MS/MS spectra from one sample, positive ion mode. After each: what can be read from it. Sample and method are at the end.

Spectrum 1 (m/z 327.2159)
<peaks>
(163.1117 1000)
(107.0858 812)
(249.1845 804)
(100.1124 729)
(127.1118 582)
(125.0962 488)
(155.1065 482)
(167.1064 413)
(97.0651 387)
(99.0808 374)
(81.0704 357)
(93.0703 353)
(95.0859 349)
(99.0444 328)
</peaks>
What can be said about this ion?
Fragments: 249.1845 C16H25O2+, 163.1117 C11H15O+, 107.0858 C8H11+. Likely formula C18H30O5 ([M+H]+, ion C18H31O5+). Retention time: 3.5 min.

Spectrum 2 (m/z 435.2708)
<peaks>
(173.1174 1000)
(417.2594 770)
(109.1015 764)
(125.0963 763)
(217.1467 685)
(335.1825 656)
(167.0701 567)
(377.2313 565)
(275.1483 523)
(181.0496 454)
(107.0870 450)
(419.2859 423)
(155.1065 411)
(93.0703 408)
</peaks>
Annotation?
Losses from the precursor: H2O to 417.2594. Ranked ion formulas (unconfirmed): C20H39N2O8+ (86% of fragment height). Top candidate: [M+H]+ of C20H38N2O8. Assuming C20H39N2O8+: fragment formulas: 417.2594 C20H37N2O7+, 335.1825 C14H27N2O7+, 275.1483 C13H23O6+, 173.1174 C9H17O3+, 167.0701 C9H11O3+, 109.1015 C8H13+. Retention time: 3.6 min.

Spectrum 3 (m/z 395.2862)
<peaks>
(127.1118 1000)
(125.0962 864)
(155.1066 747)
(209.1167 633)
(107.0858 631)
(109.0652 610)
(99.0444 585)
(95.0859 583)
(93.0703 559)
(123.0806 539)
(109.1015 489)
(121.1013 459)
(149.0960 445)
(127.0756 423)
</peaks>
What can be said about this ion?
By mass alone: 155.1066 C9H15O2+, 127.1118 C8H15O+, 109.0652 C7H9O+, 107.0858 C8H11+, 99.0444 C5H7O2+. Retention time: 3.7 min.

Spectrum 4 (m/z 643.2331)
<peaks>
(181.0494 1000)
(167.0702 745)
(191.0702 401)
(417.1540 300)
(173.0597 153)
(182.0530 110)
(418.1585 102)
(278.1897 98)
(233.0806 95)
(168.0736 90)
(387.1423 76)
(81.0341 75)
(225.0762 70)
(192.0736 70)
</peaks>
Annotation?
By mass alone: 81.0341 C5H5O+. Retention time: 3.8 min.

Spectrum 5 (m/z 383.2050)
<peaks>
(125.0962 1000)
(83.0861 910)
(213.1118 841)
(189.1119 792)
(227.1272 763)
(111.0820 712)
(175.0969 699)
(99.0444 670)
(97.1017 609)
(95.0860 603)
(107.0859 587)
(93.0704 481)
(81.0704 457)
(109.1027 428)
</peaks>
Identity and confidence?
By mass alone: 107.0859 C8H11+, 99.0444 C5H7O2+, 97.1017 C7H13+, 95.0860 C7H11+, 83.0861 C6H11+. Ranked ion formulas (unconfirmed): C20H31O7+ (82% of fragment height). Retention time: 3.8 min.

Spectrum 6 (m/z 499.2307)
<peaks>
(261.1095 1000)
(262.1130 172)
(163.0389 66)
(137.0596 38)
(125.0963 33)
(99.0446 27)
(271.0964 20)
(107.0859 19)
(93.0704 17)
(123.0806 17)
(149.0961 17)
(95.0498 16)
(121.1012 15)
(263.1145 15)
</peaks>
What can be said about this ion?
Ranked ion formulas (unconfirmed): C21H40O11P+ (97% of fragment height). Retention time: 3.8 min.

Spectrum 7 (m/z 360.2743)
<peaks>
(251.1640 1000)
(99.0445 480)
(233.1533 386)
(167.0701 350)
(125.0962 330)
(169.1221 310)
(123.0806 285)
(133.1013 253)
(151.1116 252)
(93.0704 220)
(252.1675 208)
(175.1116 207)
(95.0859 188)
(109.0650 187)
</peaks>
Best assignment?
Best ion formula, uncertain: C19H38NO5+. The call may need more than this one scan. Retention time: 3.9 min.

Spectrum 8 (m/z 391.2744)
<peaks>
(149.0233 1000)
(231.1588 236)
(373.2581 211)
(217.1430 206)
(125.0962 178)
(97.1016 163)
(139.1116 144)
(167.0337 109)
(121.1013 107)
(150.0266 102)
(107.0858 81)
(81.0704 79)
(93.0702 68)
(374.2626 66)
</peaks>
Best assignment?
By mass alone: 139.1116 C9H15O+, 107.0858 C8H11+, 97.1016 C7H13+, 93.0702 C7H9+, 81.0704 C6H9+. Retention time: 3.9 min.

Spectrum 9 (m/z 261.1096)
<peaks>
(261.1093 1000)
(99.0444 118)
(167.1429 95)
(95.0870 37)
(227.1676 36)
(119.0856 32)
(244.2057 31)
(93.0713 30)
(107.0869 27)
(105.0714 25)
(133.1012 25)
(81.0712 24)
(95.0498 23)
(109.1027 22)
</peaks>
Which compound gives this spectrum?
Composition C13H18NaO4+; not identified further. This ion alone may not settle the call. Retention time: 3.9 min.

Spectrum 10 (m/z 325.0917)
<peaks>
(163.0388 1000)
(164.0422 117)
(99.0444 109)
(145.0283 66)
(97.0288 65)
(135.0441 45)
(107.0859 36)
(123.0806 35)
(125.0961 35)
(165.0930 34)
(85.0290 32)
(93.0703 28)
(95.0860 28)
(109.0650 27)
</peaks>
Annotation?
Losses from the precursor: C6H10O5 to 163.0388. Fragments: 163.0388 C9H7O3+, 145.0283 C9H5O2+, 99.0444 C5H7O2+, 97.0288 C5H5O2+. Best ion formula, uncertain: C15H17O8+. Retention time: 3.9 min.

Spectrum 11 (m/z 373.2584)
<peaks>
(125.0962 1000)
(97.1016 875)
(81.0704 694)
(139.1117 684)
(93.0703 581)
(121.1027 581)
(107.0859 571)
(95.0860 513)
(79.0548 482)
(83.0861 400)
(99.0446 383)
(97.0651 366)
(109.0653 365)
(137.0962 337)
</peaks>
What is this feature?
Ranked ion formulas (unconfirmed): C20H37O6+ (90% of fragment height). Top candidate: [M+H]+ of C20H36O6. Assuming C20H37O6+: main product ions: 139.1117 C9H15O+, 107.0859 C8H11+, 97.1016 C7H13+, 95.0860 C7H11+, 93.0703 C7H9+, 81.0704 C6H9+. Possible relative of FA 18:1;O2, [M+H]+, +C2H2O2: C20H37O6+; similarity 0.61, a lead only. Retention time: 3.9 min.

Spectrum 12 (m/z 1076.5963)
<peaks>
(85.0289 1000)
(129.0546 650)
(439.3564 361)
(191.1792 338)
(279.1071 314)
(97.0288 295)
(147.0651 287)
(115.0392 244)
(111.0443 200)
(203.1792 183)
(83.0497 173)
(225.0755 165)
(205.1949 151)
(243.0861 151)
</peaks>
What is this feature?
Peaks explained: 439.3564 C30H47O2+, 129.0546 C6H9O3+, 85.0289 C4H5O2+. [M+NH4]+ of C53H86O21; a weak lead is CC1OC(OC2C(OC3C(OC4CCC5(C)C(CCC6(C)C5CC=C5C7CC(C)(C)CCC7(C(=O)OC7OC(CO)C(O)C(O)C7O)CCC56C)C4(C)C)OCC(O)C3O)OC(CO)C(O)C2O)C(O)C(O)C1O or something close to it. Likely class: Prenol lipids. Retention time: 4.0 min.

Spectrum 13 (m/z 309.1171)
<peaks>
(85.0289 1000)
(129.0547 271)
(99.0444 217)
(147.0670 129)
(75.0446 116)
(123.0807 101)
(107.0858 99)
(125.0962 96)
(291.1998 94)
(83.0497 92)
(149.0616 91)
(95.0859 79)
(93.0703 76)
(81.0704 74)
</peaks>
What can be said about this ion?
Losses from the precursor: C6H12O6 to 129.0547. Fragments: 129.0547 C6H9O3+, 85.0289 C4H5O2+. Best ion formula, uncertain: C12H21O9+. Retention time: 4.0 min.
Ranked candidates for C12H22O10 [M+H-H2O]+: Neohesperidose, CC1OC(OC2C(O)OC(CO)C(O)C2O)C(O)C(O)C1O (0.33) | other (0.67)

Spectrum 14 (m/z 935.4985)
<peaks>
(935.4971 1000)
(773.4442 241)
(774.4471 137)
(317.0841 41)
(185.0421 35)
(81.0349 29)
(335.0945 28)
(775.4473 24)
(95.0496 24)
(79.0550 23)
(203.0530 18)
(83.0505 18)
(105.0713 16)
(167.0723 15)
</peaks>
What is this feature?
Losses from the precursor: C6H10O5 to 773.4442. Assigned ions: 335.0945 C11H20NaO10+, 317.0841 C11H18NaO9+, 203.0530 C6H12NaO6+, 185.0421 C6H10NaO5+, 95.0496 C6H7O+, 79.0550 C6H7+. Likely formula C47H76O17 ([M+Na]+, ion C47H76NaO17+). Likely class: Prenol lipids. Retention time: 4.1 min.
Ranked candidates for C47H76O17 [M+Na]+: Nudicaucin B, CC1(C)CCC2(C(=O)OC3OC(CO)C(O)C(O)C3O)CCC3(C)C(=CCC4C5(C)CCC(OC6OCC(O)C(OC7OC(CO)C(O)C(O)C7O)C6O)C(C)(C)C5CCC43C)C2C1 (0.30) | Matesaponin 1, CC1CCC2(C(=O)OC3OC(CO)C(O)C(O)C3O)CCC3(C)C(=CCC4C5(C)CCC(OC6OCC(O)C(OC7OC(CO)C(O)C(O)C7O)C6O)C(C)(C)C5CCC43C)C2C1C (0.22) | CC1(C)CCC2(C(=O)OC3OC(CO)C(O)C(O)C3O)CCC3(C)C(=CCC4C5(C)CCC(OC6OC(CO)C(O)C(OC7OCC(O)C(O)C7O)C6O)C(C)(C)C5CCC43C)C2C1 (0.04) | other (0.44)

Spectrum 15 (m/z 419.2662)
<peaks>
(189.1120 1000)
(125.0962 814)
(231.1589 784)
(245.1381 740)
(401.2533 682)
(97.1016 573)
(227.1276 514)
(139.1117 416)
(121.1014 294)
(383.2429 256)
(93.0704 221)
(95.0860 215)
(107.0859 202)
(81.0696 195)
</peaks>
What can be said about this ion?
By mass alone: 139.1117 C9H15O+, 107.0859 C8H11+, 97.1016 C7H13+, 95.0860 C7H11+, 93.0704 C7H9+. Ranked ion formulas (unconfirmed): C22H35N4O4+ (93% of fragment height). Retention time: 4.1 min.

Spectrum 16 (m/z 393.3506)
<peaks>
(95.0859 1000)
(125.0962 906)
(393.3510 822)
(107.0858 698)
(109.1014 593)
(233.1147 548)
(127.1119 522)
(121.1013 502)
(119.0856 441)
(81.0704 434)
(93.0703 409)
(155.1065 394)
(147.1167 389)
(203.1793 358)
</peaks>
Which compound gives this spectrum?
Best ion formula, uncertain: C29H45+. This ion alone may not settle the call. Retention time: 4.1 min.

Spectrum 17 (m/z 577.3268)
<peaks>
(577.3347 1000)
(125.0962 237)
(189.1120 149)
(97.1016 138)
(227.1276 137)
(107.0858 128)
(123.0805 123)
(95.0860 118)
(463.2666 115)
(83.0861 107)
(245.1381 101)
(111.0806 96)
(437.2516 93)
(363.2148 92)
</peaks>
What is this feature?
By mass alone: 111.0806 C7H11O+, 107.0858 C8H11+, 97.1016 C7H13+, 95.0860 C7H11+, 83.0861 C6H11+. Retention time: 4.1 min.

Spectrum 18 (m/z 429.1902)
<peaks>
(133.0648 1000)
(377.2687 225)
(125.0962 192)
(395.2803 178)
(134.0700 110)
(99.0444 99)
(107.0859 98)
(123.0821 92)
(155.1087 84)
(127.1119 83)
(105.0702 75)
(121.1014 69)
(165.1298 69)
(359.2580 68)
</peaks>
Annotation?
By mass alone: 127.1119 C8H15O+, 107.0859 C8H11+, 105.0702 C8H9+, 99.0444 C5H7O2+. Retention time: 4.1 min.

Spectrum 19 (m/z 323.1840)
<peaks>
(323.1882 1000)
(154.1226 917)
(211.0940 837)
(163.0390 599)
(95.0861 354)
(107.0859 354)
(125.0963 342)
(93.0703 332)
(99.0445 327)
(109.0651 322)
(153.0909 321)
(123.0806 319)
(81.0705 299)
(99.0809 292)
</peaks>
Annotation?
By mass alone: 154.1226 C9H16NO+, 107.0859 C8H11+, 99.0445 C5H7O2+, 95.0861 C7H11+, 93.0703 C7H9+. Retention time: 4.1 min.

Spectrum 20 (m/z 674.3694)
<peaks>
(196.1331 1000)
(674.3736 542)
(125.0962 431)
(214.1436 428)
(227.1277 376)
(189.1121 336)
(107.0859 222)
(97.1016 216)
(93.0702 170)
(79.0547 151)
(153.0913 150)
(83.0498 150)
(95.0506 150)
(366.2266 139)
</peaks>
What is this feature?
By mass alone: 153.0913 C9H13O2+, 107.0859 C8H11+, 97.1016 C7H13+, 93.0702 C7H9+, 79.0547 C6H7+. Ranked ion formulas (unconfirmed): C40H52NO8+ (96% of fragment height). Retention time: 4.2 min.

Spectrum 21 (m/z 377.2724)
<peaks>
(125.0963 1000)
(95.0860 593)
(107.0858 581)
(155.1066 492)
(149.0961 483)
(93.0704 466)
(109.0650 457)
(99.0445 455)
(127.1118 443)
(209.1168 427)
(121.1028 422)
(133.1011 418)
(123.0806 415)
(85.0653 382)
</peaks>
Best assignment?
Ranked ion formulas (unconfirmed): C20H41O4S+ (90% of fragment height). Top candidate: [M+H]+ of C20H40O4S. Assuming C20H41O4S+: fragments: 107.0858 C8H11+, 95.0860 C7H11+. Retention time: 4.2 min.

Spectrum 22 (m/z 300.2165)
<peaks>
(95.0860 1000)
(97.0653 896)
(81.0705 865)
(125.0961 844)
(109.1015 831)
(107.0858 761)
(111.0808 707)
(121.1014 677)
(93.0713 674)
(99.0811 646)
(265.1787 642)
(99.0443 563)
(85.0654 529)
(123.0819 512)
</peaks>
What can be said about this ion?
Losses from the precursor: H2O + NH3 to 265.1787. Best ion formula, uncertain: C16H30NO4+. The call may need more than this one scan. Retention time: 4.3 min.

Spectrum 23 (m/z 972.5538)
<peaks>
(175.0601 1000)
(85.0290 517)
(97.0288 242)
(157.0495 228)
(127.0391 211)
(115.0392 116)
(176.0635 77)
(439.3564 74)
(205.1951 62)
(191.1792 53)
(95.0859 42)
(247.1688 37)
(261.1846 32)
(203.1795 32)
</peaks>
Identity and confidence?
Assigned ions: 175.0601 C7H11O5+, 97.0288 C5H5O2+, 85.0290 C4H5O2+. [M+NH4]+ of C49H78O18; a weak lead is CC(=O)OC1C(OC2CCC3(C)C(CCC4(C)C3CC=C3C5CC(C)(C)CCC5(C(=O)OC5OC(CO)C(O)C(O)C5O)CCC34C)C2(C)C)OCC(O)C1OC1OC(CO)C(O)C(O)C1O or something close to it. Likely class: Prenol lipids. Retention time: 4.3 min.
Ranked candidates for C49H78O18 [M+NH4]+: CC(=O)OC1C(OC2CCC3(C)C(CCC4(C)C3CC=C3C5CC(C)(C)CCC5(C(=O)OC5OC(CO)C(O)C(O)C5O)CCC34C)C2(C)C)OCC(O)C1OC1OC(CO)C(O)C(O)C1O (0.19) | other (0.81)

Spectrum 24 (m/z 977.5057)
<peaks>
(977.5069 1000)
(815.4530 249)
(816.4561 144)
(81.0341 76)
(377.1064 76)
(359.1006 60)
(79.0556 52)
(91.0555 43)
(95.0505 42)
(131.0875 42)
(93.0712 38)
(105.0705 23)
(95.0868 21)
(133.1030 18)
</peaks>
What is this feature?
Losses from the precursor: C6H10O5 to 815.4530. Composition C49H78NaO18+; not identified further. This ion alone may not settle the call. Retention time: 4.3 min.

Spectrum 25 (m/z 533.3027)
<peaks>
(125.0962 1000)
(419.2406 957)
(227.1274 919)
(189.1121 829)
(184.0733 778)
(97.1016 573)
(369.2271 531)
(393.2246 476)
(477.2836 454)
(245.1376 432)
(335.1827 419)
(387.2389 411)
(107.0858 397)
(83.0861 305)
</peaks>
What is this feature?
By mass alone: 107.0858 C8H11+, 97.1016 C7H13+, 83.0861 C6H11+. Retention time: 4.3 min.

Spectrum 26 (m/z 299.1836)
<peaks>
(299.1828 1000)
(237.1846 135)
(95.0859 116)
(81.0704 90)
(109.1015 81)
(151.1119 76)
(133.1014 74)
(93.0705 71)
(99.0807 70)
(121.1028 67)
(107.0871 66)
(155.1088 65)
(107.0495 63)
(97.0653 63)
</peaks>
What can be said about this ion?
By mass alone: 151.1119 C10H15O+, 109.1015 C8H13+, 95.0859 C7H11+, 93.0705 C7H9+, 81.0704 C6H9+. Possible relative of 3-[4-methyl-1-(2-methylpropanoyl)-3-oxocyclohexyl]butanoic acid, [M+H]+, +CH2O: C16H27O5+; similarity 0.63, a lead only. Retention time: 4.3 min.

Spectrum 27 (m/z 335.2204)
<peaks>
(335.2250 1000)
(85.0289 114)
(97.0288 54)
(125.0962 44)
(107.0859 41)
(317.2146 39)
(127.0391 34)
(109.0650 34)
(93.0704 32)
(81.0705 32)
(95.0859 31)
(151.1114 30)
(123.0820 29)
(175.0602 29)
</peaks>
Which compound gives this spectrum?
By mass alone: 127.0391 C6H7O3+, 109.0650 C7H9O+, 107.0859 C8H11+, 97.0288 C5H5O2+, 85.0289 C4H5O2+. Ranked ion formulas (unconfirmed): C20H31O4+ (82% of fragment height). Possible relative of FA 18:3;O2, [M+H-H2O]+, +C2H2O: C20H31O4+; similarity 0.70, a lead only. Retention time: 4.3 min.

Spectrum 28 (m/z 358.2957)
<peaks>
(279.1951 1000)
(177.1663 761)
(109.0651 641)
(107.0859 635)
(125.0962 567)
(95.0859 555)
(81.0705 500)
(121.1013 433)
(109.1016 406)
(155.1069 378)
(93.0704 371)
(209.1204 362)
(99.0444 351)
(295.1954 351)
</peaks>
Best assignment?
Best ion formula, uncertain: C20H40NO4+. The call may need more than this one scan. Retention time: 4.4 min.

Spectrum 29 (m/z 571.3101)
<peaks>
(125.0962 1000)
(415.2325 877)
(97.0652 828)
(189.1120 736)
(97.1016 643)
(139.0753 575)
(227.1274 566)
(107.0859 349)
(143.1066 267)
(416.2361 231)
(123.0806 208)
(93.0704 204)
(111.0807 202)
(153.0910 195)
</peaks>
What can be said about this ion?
Ranked ion formulas (unconfirmed): C29H47O11+ (93% of fragment height). Assuming C29H47O11+: peaks explained: 415.2325 C21H35O8+, 97.0652 C6H9O+. Retention time: 4.4 min.

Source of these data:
Organism: Homo sapiens
Mass spectrometer: Q Exactive
This injection: material: skin swab
Data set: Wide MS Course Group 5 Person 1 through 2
